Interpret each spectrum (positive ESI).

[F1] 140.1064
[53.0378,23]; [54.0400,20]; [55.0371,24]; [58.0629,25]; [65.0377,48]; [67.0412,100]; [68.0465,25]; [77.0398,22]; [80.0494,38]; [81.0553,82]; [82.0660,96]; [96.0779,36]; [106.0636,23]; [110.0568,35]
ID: C8H14NO+; most likely C8H13NO as [M+H]+. No structure assigned. tR 0.7 min.
Annotated peaks: 53.0378 C4H5+ (loss of C4H9NO) | 65.0377 C5H5+ (loss of C3H9NO) | 77.0398 C6H5+ (loss of C2H9NO) | 80.0494 C5H6N+ (loss of C3H8O) | 82.0660 C5H8N+ (loss of C3H6O) | 106.0636 C7H8N+ (loss of CH6O)

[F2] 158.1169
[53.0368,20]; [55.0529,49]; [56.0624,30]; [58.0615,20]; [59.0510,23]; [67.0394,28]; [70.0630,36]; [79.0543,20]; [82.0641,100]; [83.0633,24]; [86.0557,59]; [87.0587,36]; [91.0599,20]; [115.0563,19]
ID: C8H16NO2+; most likely C8H15NO2 as [M+H]+. No structure assigned. Much of the strong signal is not assigned to this ion. tR 0.8 min.

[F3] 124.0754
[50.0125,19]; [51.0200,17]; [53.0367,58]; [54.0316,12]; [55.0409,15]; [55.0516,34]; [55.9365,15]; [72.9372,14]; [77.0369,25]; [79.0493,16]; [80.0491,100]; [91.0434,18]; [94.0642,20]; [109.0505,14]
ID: Ion formula C7H10NO+; adduct and structure open. This scan alone may not settle the call. Much of the strong signal is not assigned to this ion. tR 0.5 min.

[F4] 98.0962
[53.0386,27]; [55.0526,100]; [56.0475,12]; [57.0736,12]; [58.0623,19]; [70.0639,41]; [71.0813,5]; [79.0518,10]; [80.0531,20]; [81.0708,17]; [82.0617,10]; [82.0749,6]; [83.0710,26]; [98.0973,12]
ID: C6H12N+; most likely C6H11N as [M+H]+. No structure assigned. This scan alone may not settle the call. tR 0.8 min.
Annotated peaks: 53.0386 C4H5+ (loss of C2H7N) | 55.0526 C4H7+ (loss of C2H5N) | 70.0639 C4H8N+ (loss of C2H4) | 81.0708 C6H9+ (loss of NH3) | 98.0973 C6H12N+ (precursor)

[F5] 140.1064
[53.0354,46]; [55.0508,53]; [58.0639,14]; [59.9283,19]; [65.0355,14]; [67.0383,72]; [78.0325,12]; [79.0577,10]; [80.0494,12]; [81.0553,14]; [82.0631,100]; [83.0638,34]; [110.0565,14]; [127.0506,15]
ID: Ion formula C8H14NO+; adduct and structure open. Much of the strong signal is not assigned to this ion. tR 0.8 min.

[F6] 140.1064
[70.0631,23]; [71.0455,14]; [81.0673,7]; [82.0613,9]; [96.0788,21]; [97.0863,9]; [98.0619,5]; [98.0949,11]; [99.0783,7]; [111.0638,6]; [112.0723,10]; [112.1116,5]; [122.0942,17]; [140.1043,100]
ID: Mass differences fit CO to 112.1116, C2H2O to 98.0949. Small ions: 112.1116 C7H14N+, 98.0949 C6H12N+. tR 0.8 min.

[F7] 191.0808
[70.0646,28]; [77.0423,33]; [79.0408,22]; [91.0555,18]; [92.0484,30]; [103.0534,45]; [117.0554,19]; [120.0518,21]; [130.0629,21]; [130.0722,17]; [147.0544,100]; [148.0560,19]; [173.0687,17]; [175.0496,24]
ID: C10H11N2O2+; most likely C10H10N2O2 as [M+H]+. No structure assigned. tR 0.5 min.
Annotated peaks: 70.0646 C4H8N+ (loss of C6H3NO2) | 91.0555 C7H7+ (loss of C3H4N2O2) | 92.0484 C6H6N+ (loss of C4H5NO2) | 103.0534 C8H7+ (loss of C2H4N2O2) | 147.0544 C8H7N2O+ (loss of C2H4O) | 173.0687 C10H9N2O+ (loss of H2O) | 175.0496 C9H7N2O2+ (loss of CH4)

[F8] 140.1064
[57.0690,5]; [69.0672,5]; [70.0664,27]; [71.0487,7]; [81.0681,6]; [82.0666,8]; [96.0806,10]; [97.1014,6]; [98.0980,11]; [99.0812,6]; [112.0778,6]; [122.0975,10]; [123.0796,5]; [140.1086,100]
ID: Mass differences fit NH3 to 123.0796, HNCO to 97.1014. Small ions: 122.0975 C8H12N+, 97.1014 C7H13+, 96.0806 C6H10N+, 70.0664 C4H8N+, 57.0690 C4H9+. Commonly read as 70.0664 (proline immonium), though other structures fit. tR 0.7 min.

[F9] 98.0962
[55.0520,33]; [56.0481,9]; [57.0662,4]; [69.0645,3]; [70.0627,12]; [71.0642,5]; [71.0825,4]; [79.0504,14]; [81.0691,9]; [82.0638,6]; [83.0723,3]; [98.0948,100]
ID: Ion formula C6H12N+; adduct and structure open. This scan alone may not settle the call. tR 0.8 min.

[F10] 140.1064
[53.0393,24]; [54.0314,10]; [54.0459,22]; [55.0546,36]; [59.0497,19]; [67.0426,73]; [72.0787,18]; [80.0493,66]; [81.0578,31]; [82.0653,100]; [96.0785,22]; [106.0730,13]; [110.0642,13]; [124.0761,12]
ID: Ion formula C8H14NO+; adduct and structure open. This scan alone may not settle the call. tR 0.7 min.
Annotated peaks: 53.0393 C4H5+ (loss of C4H9NO) | 55.0546 C4H7+ (loss of C4H7NO) | 59.0497 C3H7O+ (loss of C5H7N) | 80.0493 C5H6N+ (loss of C3H8O) | 82.0653 C5H8N+ (loss of C3H6O) | 124.0761 C7H10NO+ (loss of CH4)

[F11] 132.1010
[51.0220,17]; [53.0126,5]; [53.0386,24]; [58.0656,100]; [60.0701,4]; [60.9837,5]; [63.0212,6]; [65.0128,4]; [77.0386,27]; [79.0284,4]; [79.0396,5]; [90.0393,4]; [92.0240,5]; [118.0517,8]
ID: Ion formula C6H14NO2+; adduct and structure open. This scan alone may not settle the call. tR 0.5 min.
Annotated peaks: 51.0220 C4H3+ (loss of C2H11NO2) | 53.0386 C4H5+ (loss of C2H9NO2) | 58.0656 C3H8N+ (loss of C3H6O2) | 63.0212 C5H3+ (loss of CH11NO2)

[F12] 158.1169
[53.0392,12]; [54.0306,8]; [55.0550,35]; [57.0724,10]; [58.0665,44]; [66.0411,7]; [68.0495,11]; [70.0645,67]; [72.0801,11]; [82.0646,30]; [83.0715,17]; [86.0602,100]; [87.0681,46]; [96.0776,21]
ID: C8H16NO2+; most likely C8H15NO2 as [M+H]+. No structure assigned. tR 0.7 min.
Annotated peaks: 53.0392 C4H5+ (loss of C4H11NO2) | 55.0550 C4H7+ (loss of C4H9NO2) | 58.0665 C3H8N+ (loss of C5H8O2) | 68.0495 C4H6N+ (loss of C4H10O2) | 70.0645 C4H8N+ (loss of C4H8O2) | 72.0801 C4H10N+ (loss of C4H6O2) | 82.0646 C5H8N+ (loss of C3H8O2) | 86.0602 C4H8NO+ (loss of C4H8O)

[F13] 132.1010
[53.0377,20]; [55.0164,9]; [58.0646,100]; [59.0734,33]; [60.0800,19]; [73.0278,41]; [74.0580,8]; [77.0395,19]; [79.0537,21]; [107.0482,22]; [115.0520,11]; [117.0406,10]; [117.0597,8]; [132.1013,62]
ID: Ion formula C6H14NO2+; adduct and structure open. This scan alone may not settle the call. tR 0.6 min.
Annotated peaks: 53.0377 C4H5+ (loss of C2H9NO2) | 55.0164 C3H3O+ (loss of C3H11NO) | 58.0646 C3H8N+ (loss of C3H6O2) | 60.0800 C3H10N+ (loss of C3H4O2) | 73.0278 C3H5O2+ (loss of C3H9N) | 79.0537 C6H7+ (loss of 2 H2O + NH3) | 132.1013 C6H14NO2+ (precursor)
Candidates, with the chance of each: (2-hydroxy-3-oxopropyl)-trimethylazanium, C[N+](C)(C)CC(O)C=O as [M]+: 16% | Beta-alanine betaine, C[N+](C)(C)CCC(=O)[O-] as [M+H]+: 7% | other: 77%

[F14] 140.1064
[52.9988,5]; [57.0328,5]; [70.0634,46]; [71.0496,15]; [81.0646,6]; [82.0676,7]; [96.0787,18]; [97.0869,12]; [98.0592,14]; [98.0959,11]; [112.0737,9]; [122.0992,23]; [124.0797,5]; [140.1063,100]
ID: C8H14NO+; most likely C8H13NO as [M+H]+. No structure assigned. tR 0.7 min.
Annotated peaks: 57.0328 C3H5O+ (loss of C5H9N) | 70.0634 C4H8N+ (loss of C4H6O) | 71.0496 C4H7O+ (loss of C4H7N) | 98.0592 C5H8NO+ (loss of C3H6) | 98.0959 C6H12N+ (loss of C2H2O) | 112.0737 C6H10NO+ (loss of C2H4) | 140.1063 C8H14NO+ (precursor)

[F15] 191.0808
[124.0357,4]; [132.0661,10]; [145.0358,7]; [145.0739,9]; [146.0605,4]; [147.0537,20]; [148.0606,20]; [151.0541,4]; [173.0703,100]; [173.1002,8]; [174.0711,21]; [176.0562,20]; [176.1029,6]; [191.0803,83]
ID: C10H11N2O2+; most likely C10H10N2O2 as [M+H]+. No structure assigned. This scan alone may not settle the call. tR 0.5 min.
Annotated peaks: 147.0537 C8H7N2O+ (loss of C2H4O) | 173.0703 C10H9N2O+ (loss of H2O) | 191.0803 C10H11N2O2+ (precursor)

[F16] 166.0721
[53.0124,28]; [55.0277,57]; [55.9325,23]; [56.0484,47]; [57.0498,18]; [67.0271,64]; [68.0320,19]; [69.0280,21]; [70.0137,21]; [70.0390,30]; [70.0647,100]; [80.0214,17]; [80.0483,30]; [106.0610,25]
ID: Ion formula probably C6H8N5O+. tR 0.6 min.
Annotated peaks: 53.0124 C2HN2+ (loss of C4H7N3O) | 55.0277 C2H3N2+ (loss of C4H5N3O) | 56.0484 C3H6N+ (loss of C3H2N4O) | 70.0647 C4H8N+ (loss of C2N4O)
Candidates for C6H7N5O [M+H]+, with the chance of each: CN1C(=N)NC(=O)C2=NC=NC21 (in silico): 10% | 6-amino-7-methyl-8,9-dihydro-7H-purin-8-one, Cn1c(=O)[nH]c2ncnc(N)c21: 4% | other: 86%

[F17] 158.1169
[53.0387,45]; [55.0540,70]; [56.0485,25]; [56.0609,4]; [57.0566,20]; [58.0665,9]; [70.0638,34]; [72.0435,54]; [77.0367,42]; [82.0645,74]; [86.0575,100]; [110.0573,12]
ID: C8H16NO2+; most likely C8H15NO2 as [M+H]+. No structure assigned. tR 0.7 min.
Annotated peaks: 53.0387 C4H5+ (loss of C4H11NO2) | 55.0540 C4H7+ (loss of C4H9NO2) | 56.0485 C3H6N+ (loss of C5H10O2) | 58.0665 C3H8N+ (loss of C5H8O2) | 70.0638 C4H8N+ (loss of C4H8O2) | 72.0435 C3H6NO+ (loss of C5H10O) | 82.0645 C5H8N+ (loss of C3H8O2)

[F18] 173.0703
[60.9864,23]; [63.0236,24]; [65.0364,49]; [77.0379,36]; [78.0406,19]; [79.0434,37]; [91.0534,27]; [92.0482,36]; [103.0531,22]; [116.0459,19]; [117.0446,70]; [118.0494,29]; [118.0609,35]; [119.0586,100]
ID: Ion formula probably C10H9N2O+. tR 0.5 min.
Annotated peaks: 63.0236 C5H3+ (loss of C5H6N2O) | 77.0379 C6H5+ (loss of C4H4N2O) | 91.0534 C7H7+ (loss of C3H2N2O) | 92.0482 C6H6N+ (loss of C4H3NO) | 103.0531 C8H7+ (loss of C2H2N2O) | 117.0446 C7H5N2+ (loss of C3H4O) | 119.0586 C7H7N2+ (loss of C3H2O)

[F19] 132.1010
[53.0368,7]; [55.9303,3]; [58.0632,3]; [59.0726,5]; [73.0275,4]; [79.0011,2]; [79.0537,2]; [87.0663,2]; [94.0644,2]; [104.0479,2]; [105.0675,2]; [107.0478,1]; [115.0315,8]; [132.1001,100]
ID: Ion formula probably C6H14NO2+. tR 0.6 min.

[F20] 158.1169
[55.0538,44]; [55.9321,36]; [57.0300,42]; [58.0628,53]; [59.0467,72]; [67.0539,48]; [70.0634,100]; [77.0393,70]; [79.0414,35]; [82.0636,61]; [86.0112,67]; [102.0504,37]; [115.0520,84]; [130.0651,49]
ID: C8H16NO2+; most likely C8H15NO2 as [M+H]+. No structure assigned. Much of the strong signal is not assigned to this ion. tR 0.6 min.

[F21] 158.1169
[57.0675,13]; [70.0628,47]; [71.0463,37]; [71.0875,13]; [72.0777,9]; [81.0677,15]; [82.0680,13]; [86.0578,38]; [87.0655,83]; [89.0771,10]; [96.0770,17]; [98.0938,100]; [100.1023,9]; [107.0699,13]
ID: Ion formula C8H16NO2+; adduct and structure open. This scan alone may not settle the call. Much of the strong signal is not assigned to this ion. tR 0.8 min.

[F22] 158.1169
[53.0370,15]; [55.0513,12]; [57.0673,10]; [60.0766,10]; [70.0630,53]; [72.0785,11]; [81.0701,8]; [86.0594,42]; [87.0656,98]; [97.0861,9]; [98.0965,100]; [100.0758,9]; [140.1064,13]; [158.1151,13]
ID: Ion formula C8H16NO2+; adduct and structure open. This scan alone may not settle the call. Much of the strong signal is not assigned to this ion. tR 0.8 min.

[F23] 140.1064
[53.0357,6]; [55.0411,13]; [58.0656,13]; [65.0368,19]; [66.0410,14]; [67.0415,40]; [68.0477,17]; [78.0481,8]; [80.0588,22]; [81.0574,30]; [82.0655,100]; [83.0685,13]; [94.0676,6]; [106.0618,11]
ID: C8H14NO+; most likely C8H13NO as [M+H]+. No structure assigned. This scan alone may not settle the call. tR 0.7 min.
Annotated peaks: 58.0656 C3H8N+ (loss of C5H6O) | 65.0368 C5H5+ (loss of C3H9NO) | 82.0655 C5H8N+ (loss of C3H6O)

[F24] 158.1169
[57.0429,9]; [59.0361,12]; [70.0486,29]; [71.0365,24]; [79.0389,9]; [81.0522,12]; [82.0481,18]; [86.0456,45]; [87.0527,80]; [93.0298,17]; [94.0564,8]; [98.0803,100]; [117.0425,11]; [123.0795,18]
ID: Ion formula probably C8H16NO2+. Much of the strong signal is not assigned to this ion. tR 0.5 min.

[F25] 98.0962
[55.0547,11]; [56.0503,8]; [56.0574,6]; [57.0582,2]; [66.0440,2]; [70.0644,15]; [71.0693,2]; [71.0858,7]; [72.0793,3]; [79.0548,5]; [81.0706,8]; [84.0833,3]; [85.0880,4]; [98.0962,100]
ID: C6H12N+; most likely C6H11N as [M+H]+. No structure assigned. tR 0.7 min.
Annotated peaks: 55.0547 C4H7+ (loss of C2H5N) | 56.0503 C3H6N+ (loss of C3H6) | 70.0644 C4H8N+ (loss of C2H4) | 71.0858 C5H11+ (loss of HCN) | 72.0793 C4H10N+ (loss of C2H2) | 81.0706 C6H9+ (loss of NH3) | 98.0962 C6H12N+ (precursor)

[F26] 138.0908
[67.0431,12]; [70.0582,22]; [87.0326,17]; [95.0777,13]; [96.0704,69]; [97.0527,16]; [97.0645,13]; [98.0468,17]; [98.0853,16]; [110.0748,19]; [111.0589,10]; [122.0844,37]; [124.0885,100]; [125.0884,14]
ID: Ion formula probably C8H12NO+. tR 0.5 min.

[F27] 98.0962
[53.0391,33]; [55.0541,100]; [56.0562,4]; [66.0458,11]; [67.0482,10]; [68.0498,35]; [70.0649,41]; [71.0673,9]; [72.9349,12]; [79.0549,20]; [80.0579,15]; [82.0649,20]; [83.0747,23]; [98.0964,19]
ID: C6H12N+; most likely C6H11N as [M+H]+. No structure assigned. tR 0.6 min.
Annotated peaks: 53.0391 C4H5+ (loss of C2H7N) | 55.0541 C4H7+ (loss of C2H5N) | 68.0498 C4H6N+ (loss of C2H6) | 70.0649 C4H8N+ (loss of C2H4) | 82.0649 C5H8N+ (loss of CH4) | 98.0964 C6H12N+ (precursor)

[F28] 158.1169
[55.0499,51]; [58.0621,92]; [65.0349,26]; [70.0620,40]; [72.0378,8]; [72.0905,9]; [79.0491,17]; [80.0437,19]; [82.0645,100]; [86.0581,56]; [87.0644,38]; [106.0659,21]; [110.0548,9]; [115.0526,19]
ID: C8H16NO2+; most likely C8H15NO2 as [M+H]+. No structure assigned. Much of the strong signal is not assigned to this ion. tR 0.8 min.

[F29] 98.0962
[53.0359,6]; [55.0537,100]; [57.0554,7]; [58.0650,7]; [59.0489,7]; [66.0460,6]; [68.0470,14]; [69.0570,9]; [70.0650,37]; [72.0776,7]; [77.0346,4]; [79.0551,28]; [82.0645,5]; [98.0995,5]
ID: C6H12N+; most likely C6H11N as [M+H]+. No structure assigned. tR 0.7 min.
Annotated peaks: 55.0537 C4H7+ (loss of C2H5N) | 58.0650 C3H8N+ (loss of C3H4) | 70.0650 C4H8N+ (loss of C2H4) | 82.0645 C5H8N+ (loss of CH4)

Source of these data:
Species: Antarctic bacteria
MS platform: Agilent QTOF
Preparation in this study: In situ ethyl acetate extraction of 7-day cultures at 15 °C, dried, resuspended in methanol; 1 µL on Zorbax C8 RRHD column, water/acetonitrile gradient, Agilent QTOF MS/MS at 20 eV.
Medium: YES
Treatment: sodium nitroprusside (SNP)
Project: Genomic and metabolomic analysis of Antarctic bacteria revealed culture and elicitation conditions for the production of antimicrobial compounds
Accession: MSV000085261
